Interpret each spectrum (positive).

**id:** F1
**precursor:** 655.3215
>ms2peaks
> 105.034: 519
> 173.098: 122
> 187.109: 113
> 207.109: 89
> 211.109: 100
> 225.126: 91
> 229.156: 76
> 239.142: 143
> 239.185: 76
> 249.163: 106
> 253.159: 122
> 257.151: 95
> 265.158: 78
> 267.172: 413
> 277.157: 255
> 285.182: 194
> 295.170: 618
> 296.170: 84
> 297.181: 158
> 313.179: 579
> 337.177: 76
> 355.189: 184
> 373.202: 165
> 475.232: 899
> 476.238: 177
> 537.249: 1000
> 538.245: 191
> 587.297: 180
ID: Ion formula probably C35H47N2O10+. Another ion of the same compound would help confirm this. tR 485 s.
Assigned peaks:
- 587.297: C31H43N2O9+ loss of C4H4O
- 538.245: C30H36NO8+
- 313.179: C20H25O3+
- 296.170: C12H26NO7+
- 295.170: C20H23O2+
- 265.158: C19H21O+
- 253.159: C18H21O+
- 249.163: C19H21+
- 239.142: C17H19O+
- 225.126: C16H17O+
- 187.109: C8H15N2O3+
- 173.098: C12H13O+
- 105.034: C7H5O+

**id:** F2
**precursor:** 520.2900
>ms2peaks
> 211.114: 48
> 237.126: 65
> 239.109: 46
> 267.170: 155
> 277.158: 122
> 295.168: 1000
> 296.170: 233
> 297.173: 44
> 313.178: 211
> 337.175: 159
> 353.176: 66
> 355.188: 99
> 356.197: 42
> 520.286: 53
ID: C28H42NO8+; most likely C28H38O8 as [M+NH4]+. No structure assigned. Class: Prenol lipids. tR 488 s.
Assigned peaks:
- 520.286: C28H42NO8+ (precursor)
- 355.188: C22H27O4+
- 313.178: C20H25O3+
- 295.168: C20H23O2+
- 277.158: C20H21O+
- 239.109: C16H15O2+
- 237.126: C17H17O+

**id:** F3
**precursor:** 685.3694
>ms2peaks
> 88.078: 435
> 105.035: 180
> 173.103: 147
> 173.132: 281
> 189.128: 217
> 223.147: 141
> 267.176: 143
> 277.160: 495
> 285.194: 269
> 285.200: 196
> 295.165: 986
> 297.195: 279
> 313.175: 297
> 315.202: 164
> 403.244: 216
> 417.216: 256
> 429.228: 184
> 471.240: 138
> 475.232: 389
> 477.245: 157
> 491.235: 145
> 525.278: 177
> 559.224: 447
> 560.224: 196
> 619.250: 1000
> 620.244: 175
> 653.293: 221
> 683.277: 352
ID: Ion formula probably C37H53N2O10+. Another ion of the same compound would help confirm this. tR 484 s.
Assigned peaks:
- 559.224: C28H35N2O10+
- 491.235: C25H35N2O8+
- 471.240: C27H35O7+
- 429.228: C25H33O6+
- 417.216: C26H29N2O3+
- 313.175: C15H25N2O5+
- 297.195: C19H25N2O+
- 295.165: C15H23N2O4+
- 285.194: C18H25N2O+
- 277.160: C20H21O+
- 267.176: C19H23O+
- 223.147: C17H19+
- 189.128: C13H17O+
- 173.132: C13H17+
- 105.035: C7H5O+

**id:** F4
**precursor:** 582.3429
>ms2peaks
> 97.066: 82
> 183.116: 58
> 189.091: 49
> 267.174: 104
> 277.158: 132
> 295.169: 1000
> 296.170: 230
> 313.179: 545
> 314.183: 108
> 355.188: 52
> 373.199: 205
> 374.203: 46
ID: C34H48NO7+; most likely C34H44O7 as [M+NH4]+. No structure assigned. This scan alone may not settle the call. tR 485 s.
Assigned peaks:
- 373.199: C22H29O5+
- 355.188: C22H27O4+
- 313.179: C20H25O3+
- 295.169: C20H23O2+
- 277.158: C20H21O+
- 267.174: C19H23O+
- 189.091: C12H13O2+
- 183.116: C14H15+
- 97.066: C6H9O+

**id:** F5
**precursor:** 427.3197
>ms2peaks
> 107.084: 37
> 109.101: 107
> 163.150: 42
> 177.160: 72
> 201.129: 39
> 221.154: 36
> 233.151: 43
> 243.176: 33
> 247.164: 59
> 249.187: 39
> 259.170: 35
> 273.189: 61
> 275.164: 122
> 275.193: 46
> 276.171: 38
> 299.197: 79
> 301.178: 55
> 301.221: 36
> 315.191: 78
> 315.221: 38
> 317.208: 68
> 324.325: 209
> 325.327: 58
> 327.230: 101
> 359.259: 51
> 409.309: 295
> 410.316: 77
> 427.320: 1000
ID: Ion formula probably C28H43O3+. tR 475 s.
Candidates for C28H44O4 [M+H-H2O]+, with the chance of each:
- 0.13 3beta,5alpha,9alpha-trihydroxyergosta-7,22-dien-6-one, CC(C)C(C)C=CC(C)C1CCC2C3=CC(=O)C4(O)CC(O)CCC4(C)C3(O)CCC21C
- 0.87 not listed
Assigned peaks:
- 427.320: C28H43O3+ (precursor)
- 409.309: C28H41O2+ loss of H2O
- 359.259: C23H35O3+ loss of C5H8
- 327.230: C22H31O2+
- 317.208: C20H29O3+
- 315.191: C20H27O3+
- 301.178: C19H25O3+
- 299.197: C20H27O2+
- 275.164: C17H23O3+
- 259.170: C17H23O2+
- 249.187: C16H25O2+
- 243.176: C17H23O+
- 233.151: C15H21O2+
- 221.154: C14H21O2+
- 201.129: C14H17O+
- 109.101: C8H13+
- 107.084: C8H11+

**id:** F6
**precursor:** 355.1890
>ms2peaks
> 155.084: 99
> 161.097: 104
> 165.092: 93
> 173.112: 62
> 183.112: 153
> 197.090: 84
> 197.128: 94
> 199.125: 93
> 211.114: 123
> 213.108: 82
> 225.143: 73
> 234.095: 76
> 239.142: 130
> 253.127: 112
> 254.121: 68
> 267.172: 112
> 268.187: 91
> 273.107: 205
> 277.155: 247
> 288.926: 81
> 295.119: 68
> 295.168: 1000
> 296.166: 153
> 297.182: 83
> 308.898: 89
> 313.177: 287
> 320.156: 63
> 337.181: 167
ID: Ion formula probably C22H27O4+. tR 502 s.
Candidates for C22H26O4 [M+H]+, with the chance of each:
- 0.13 C#CC1(OC(C)=O)CCC2C3CC(=O)C4=CC(=O)CCC4C3CCC21C
- 0.87 not listed
Assigned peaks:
- 337.181: C22H25O3+ loss of H2O
- 313.177: C20H25O3+ loss of C2H2O
- 297.182: C20H25O2+ loss of C2H2O2
- 295.168: C20H23O2+ loss of C2H4O2
- 277.155: C20H21O+ loss of C2H6O3
- 267.172: C19H23O+ loss of C3H4O3
- 239.142: C17H19O+
- 165.092: C10H13O2+
- 161.097: C11H13O+
- 155.084: C12H11+

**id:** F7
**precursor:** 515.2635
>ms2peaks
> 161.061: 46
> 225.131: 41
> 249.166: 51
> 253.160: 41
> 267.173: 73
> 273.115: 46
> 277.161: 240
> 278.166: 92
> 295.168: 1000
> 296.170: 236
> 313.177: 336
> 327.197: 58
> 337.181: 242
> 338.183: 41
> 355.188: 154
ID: C29H39O8+; most likely C29H38O8 as [M+H]+. No structure assigned. tR 502 s.
Assigned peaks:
- 355.188: C22H27O4+
- 313.177: C20H25O3+
- 295.168: C20H23O2+
- 267.173: C19H23O+
- 253.160: C18H21O+
- 249.166: C19H21+
- 225.131: C9H21O6+
- 161.061: C10H9O2+

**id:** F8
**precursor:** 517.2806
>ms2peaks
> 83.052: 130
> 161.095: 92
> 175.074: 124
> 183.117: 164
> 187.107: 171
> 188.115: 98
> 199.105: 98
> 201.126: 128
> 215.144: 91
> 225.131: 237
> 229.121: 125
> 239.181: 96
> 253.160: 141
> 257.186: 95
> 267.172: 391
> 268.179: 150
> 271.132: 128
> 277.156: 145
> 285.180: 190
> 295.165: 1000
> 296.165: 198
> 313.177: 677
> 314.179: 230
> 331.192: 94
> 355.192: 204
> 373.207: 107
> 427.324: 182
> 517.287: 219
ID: Ion formula probably C29H41O8+. tR 473 s.
Candidates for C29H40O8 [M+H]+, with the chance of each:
- 0.18 CCC(=O)OCC1=CC2C(=O)C3(C=C(C)C(OC(=O)CC)C3(O)C1OC(=O)CC)C(C)CC1C2C1(C)C
- 0.82 not listed
Assigned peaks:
- 355.192: C22H27O4+
- 331.192: C20H27O4+
- 313.177: C20H25O3+
- 277.156: C20H21O+
- 271.132: C17H19O3+
- 267.172: C19H23O+
- 253.160: C18H21O+
- 239.181: C18H23+
- 229.121: C15H17O2+
- 225.131: C9H21O6+
- 215.144: C15H19O+
- 201.126: C14H17O+
- 183.117: C14H15+
- 175.074: C11H11O2+
- 161.095: C11H13O+

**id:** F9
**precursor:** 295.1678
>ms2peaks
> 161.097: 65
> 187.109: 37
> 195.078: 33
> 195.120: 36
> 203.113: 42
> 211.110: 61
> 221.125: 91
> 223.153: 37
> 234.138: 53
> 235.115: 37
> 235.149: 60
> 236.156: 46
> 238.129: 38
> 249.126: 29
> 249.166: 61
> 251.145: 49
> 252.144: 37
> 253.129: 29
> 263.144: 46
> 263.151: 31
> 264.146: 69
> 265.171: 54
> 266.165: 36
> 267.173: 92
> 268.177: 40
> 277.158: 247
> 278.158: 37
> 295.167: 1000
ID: Ion formula probably C20H23O2+. tR 489 s.
Assigned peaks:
- 295.167: C20H23O2+ (precursor)
- 277.158: C20H21O+ loss of H2O
- 267.173: C19H23O+ loss of CO
- 263.144: C19H19O+ loss of CH4O
- 251.145: C18H19O+ loss of C2H4O
- 249.166: C19H21+ loss of CH2O2
- 249.126: C18H17O+ loss of C2H6O
- 235.149: C18H19+ loss of C2H4O2
- 211.110: C15H15O+ loss of C5H8O
- 195.078: C14H11O+
- 161.097: C11H13O+

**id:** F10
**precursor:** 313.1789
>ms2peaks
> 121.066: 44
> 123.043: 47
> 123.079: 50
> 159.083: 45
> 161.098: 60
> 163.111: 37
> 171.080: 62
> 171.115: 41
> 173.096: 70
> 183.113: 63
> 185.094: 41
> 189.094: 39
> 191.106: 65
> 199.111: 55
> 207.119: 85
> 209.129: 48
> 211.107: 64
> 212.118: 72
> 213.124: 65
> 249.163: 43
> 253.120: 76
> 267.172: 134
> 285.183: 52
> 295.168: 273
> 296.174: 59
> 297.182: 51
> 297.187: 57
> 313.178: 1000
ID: The ion is C20H25O3+. This scan alone may not settle the call. tR 466 s.
Assigned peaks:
- 313.178: C20H25O3+ (precursor)
- 295.168: C20H23O2+ loss of H2O
- 285.183: C19H25O2+ loss of CO
- 267.172: C19H23O+ loss of CH2O2
- 253.120: C17H17O2+ loss of C3H8O
- 249.163: C19H21+ loss of CH2O2 + H2O
- 207.119: C16H15+
- 199.111: C14H15O+
- 191.106: C12H15O2+
- 185.094: C13H13O+
- 173.096: C12H13O+
- 171.115: C13H15+
- 171.080: C12H11O+
- 163.111: C11H15O+
- 161.098: C11H13O+
- 123.079: C8H11O+
- 123.043: C7H7O2+
- 121.066: C8H9O+

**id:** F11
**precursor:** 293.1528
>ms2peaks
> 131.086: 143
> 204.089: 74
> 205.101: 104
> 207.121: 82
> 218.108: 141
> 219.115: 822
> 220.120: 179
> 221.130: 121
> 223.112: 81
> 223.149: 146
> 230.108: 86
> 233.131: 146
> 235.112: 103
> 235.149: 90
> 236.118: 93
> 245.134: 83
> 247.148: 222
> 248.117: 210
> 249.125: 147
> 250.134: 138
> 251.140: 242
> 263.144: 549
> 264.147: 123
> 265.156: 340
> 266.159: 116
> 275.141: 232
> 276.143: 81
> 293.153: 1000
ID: Ion formula probably C20H21O2+. This scan alone may not settle the call. tR 453 s.
Assigned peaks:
- 293.153: C20H21O2+ (precursor)
- 275.141: C20H19O+ loss of H2O
- 265.156: C19H21O+ loss of CO
- 263.144: C19H19O+ loss of CH2O
- 251.140: C18H19O+ loss of C2H2O
- 249.125: C18H17O+ loss of C2H4O
- 247.148: C19H19+ loss of CH2O2
- 245.134: C19H17+ loss of CH4O2
- 235.149: C18H19+ loss of C2H2O2
- 235.112: C17H15O+ loss of C3H6O
- 233.131: C18H17+ loss of C2H4O2
- 223.149: C17H19+ loss of C3H2O2
- 223.112: C16H15O+ loss of C4H6O
- 221.130: C17H17+ loss of C3H4O2
- 219.115: C17H15+ loss of C3H6O2
- 205.101: C16H13+ loss of C4H8O2
- 131.086: C10H11+

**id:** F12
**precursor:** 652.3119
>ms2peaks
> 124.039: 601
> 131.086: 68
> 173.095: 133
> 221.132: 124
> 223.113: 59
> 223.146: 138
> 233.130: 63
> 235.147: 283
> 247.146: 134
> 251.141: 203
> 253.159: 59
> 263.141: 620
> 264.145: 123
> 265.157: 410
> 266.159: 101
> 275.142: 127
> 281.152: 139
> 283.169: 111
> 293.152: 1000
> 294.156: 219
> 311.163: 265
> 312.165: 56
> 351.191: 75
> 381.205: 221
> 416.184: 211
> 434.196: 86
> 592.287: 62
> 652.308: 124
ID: C36H46NO10+; most likely C36H45NO10 as [M+H]+. No structure assigned. Class: Carboxylic acids and derivatives. This scan alone may not settle the call. tR 457 s.
Candidates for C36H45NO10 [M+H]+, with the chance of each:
- 0.11 C=C(C)C1C=CC(OC(=O)c2cccnc2)C23COC(C)(C(=O)C4(OC(C)=O)CC(C)C(OC(=O)CCC)C4C2OC(=O)CCC)C13
- 0.89 not listed
Assigned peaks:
- 652.308: C36H46NO10+ (precursor)
- 592.287: C34H42NO8+ loss of C2H4O2
- 434.196: C26H28NO5+
- 416.184: C26H26NO4+
- 381.205: C24H29O4+
- 351.191: C23H27O3+
- 311.163: C20H23O3+
- 293.152: C20H21O2+
- 283.169: C19H23O2+
- 281.152: C19H21O2+
- 275.142: C20H19O+
- 265.157: C19H21O+
- 263.141: C19H19O+
- 253.159: C18H21O+
- 251.141: C18H19O+
- 247.146: C19H19+
- 235.147: C18H19+
- 233.130: C18H17+
- 223.146: C17H19+
- 223.113: C16H15O+
- 221.132: C17H17+
- 173.095: C12H13O+
- 131.086: C10H11+
- 124.039: C6H6NO2+

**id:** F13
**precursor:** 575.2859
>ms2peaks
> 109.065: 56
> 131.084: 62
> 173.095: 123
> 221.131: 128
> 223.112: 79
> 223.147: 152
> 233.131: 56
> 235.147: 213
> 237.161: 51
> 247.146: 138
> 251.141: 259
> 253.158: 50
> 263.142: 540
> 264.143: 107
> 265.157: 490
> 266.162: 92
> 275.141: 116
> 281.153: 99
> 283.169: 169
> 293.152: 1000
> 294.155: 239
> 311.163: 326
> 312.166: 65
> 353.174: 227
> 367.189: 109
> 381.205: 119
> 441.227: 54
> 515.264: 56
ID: Ion formula probably C31H43O10+. Another ion of the same compound would help confirm this. tR 448 s.
Assigned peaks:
- 515.264: C29H39O8+ loss of C2H4O2
- 441.227: C26H33O6+
- 381.205: C24H29O4+
- 367.189: C23H27O4+
- 353.174: C22H25O4+
- 311.163: C20H23O3+
- 293.152: C20H21O2+
- 283.169: C19H23O2+
- 281.153: C19H21O2+
- 275.141: C20H19O+
- 265.157: C19H21O+
- 263.142: C19H19O+
- 253.158: C18H21O+
- 251.141: C18H19O+
- 247.146: C19H19+
- 237.161: C18H21+
- 235.147: C18H19+
- 233.131: C18H17+
- 223.147: C17H19+
- 223.112: C16H15O+
- 221.131: C17H17+
- 173.095: C12H13O+
- 131.084: C10H11+
- 109.065: C7H9O+

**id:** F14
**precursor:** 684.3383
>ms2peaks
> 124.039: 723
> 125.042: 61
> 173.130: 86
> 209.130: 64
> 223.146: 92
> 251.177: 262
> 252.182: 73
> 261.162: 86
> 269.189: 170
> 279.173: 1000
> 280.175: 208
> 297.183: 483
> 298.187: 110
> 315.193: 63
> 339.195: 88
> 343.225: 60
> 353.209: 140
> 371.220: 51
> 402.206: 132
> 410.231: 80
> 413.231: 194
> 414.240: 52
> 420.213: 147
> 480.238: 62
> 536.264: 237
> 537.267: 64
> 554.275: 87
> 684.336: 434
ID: C37H50NO11+; most likely C37H49NO11 as [M+H]+. No structure assigned. tR 508 s.
Assigned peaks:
- 684.336: C37H50NO11+ (precursor)
- 554.275: C31H40NO8+
- 536.264: C31H38NO7+
- 414.240: C28H32NO2+
- 413.231: C25H33O5+
- 410.231: C25H32NO4+
- 402.206: C26H28NO3+
- 371.220: C23H31O4+
- 353.209: C23H29O3+
- 343.225: C22H31O3+
- 339.195: C22H27O3+
- 315.193: C20H27O3+
- 297.183: C20H25O2+
- 279.173: C20H23O+
- 269.189: C19H25O+
- 261.162: C20H21+
- 251.177: C19H23+
- 223.146: C17H19+
- 209.130: C16H17+
- 173.130: C13H17+
- 124.039: C6H6NO2+

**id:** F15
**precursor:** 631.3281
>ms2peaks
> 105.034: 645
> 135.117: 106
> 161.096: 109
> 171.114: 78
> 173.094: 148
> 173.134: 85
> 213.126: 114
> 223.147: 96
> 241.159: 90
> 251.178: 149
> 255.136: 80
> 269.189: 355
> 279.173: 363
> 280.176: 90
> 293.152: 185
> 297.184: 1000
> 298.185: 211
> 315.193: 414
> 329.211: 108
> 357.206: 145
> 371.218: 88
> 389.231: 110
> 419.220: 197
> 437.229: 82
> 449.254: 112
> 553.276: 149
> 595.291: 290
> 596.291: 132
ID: Ion formula probably C33H47N2O10+. Another ion of the same compound would help confirm this. tR 435 s.
Assigned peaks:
- 553.276: C27H41N2O10+ loss of C6H6
- 357.206: C22H29O4+
- 329.211: C21H29O3+
- 279.173: C20H23O+
- 241.159: C17H21O+
- 223.147: C17H19+
- 213.126: C15H17O+
- 173.134: C13H17+
- 173.094: C12H13O+
- 171.114: C8H15N2O2+
- 161.096: C11H13O+
- 135.117: C10H15+
- 105.034: C7H5O+

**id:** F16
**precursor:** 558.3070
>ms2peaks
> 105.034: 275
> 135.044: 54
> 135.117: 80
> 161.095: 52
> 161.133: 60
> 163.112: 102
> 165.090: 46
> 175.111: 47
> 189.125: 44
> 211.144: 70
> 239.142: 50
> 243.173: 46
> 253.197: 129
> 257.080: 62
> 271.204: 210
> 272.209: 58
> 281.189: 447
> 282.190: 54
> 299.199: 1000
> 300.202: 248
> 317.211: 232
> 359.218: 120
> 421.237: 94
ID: C31H44NO8+; most likely C31H40O8 as [M+NH4]+. No structure assigned. tR 456 s.
Assigned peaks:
- 421.237: C27H33O4+
- 359.218: C22H31O4+
- 317.211: C20H29O3+
- 299.199: C20H27O2+
- 281.189: C20H25O+
- 271.204: C19H27O+
- 257.080: C15H13O4+
- 253.197: C19H25+
- 243.173: C17H23O+
- 239.142: C17H19O+
- 175.111: C12H15O+
- 165.090: C10H13O2+
- 163.112: C11H15O+
- 161.133: C12H17+
- 161.095: C11H13O+
- 135.117: C10H15+
- 135.044: C8H7O2+
- 105.034: C7H5O+

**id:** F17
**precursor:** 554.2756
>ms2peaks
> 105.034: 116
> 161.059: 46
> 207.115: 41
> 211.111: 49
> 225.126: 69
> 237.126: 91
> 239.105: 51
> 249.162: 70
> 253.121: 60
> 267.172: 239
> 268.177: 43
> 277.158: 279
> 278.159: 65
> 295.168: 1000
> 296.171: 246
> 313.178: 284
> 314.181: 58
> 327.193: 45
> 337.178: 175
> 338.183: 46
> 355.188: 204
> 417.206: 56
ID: C31H40NO8+; most likely C31H36O8 as [M+NH4]+. No structure assigned. Class: Prenol lipids. tR 513 s.
Assigned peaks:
- 417.206: C27H29O4+
- 355.188: C22H27O4+
- 337.178: C22H25O3+
- 327.193: C21H27O3+
- 313.178: C20H25O3+
- 295.168: C20H23O2+
- 277.158: C20H21O+
- 267.172: C19H23O+
- 253.121: C17H17O2+
- 249.162: C19H21+
- 239.105: C16H15O2+
- 237.126: C17H17O+
- 225.126: C16H17O+
- 211.111: C15H15O+
- 207.115: C16H15+
- 161.059: C10H9O2+
- 105.034: C7H5O+

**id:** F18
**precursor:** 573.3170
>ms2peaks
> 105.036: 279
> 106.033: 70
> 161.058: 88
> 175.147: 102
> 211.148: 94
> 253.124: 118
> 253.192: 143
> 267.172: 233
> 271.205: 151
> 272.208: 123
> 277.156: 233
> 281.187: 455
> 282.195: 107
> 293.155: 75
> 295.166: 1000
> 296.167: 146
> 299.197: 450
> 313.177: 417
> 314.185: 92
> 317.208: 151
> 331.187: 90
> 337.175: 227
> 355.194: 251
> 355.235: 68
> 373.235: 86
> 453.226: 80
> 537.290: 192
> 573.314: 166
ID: Ion formula probably C31H45N2O8+. Another ion of the same compound would help confirm this. tR 499 s.
Assigned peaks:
- 573.314: C31H45N2O8+ (precursor)
- 537.290: C31H41N2O6+ loss of 2 H2O
- 293.155: C20H21O2+
- 271.205: C19H27O+
- 253.124: C17H17O2+
- 211.148: C16H19+
- 175.147: C13H19+
- 161.058: C10H9O2+

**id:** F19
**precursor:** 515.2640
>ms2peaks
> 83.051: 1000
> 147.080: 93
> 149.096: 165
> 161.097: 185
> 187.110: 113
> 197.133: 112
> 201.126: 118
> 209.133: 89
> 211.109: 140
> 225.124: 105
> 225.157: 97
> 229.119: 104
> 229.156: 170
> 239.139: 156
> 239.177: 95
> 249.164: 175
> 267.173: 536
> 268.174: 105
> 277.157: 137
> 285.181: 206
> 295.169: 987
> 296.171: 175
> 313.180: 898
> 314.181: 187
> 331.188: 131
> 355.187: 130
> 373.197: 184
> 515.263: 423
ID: Ion formula probably C29H39O8+. Class: Prenol lipids. tR 444 s.
Assigned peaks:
- 515.263: C29H39O8+ (precursor)
- 373.197: C22H29O5+
- 355.187: C22H27O4+
- 331.188: C20H27O4+
- 313.180: C20H25O3+
- 295.169: C20H23O2+
- 285.181: C19H25O2+
- 277.157: C20H21O+
- 267.173: C19H23O+
- 249.164: C19H21+
- 239.177: C18H23+
- 229.156: C16H21O+
- 225.124: C16H17O+
- 211.109: C15H15O+
- 209.133: C16H17+
- 201.126: C14H17O+
- 197.133: C15H17+
- 187.110: C13H15O+
- 161.097: C11H13O+
- 149.096: C10H13O+
- 147.080: C10H11O+

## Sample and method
Mass spectrometer: Maxis II q-TOF
Preparation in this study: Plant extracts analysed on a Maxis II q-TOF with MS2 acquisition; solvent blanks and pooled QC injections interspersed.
Run type: pooled QC
Data set: Various plant parts
Tags: Euphorbia, LC-MS
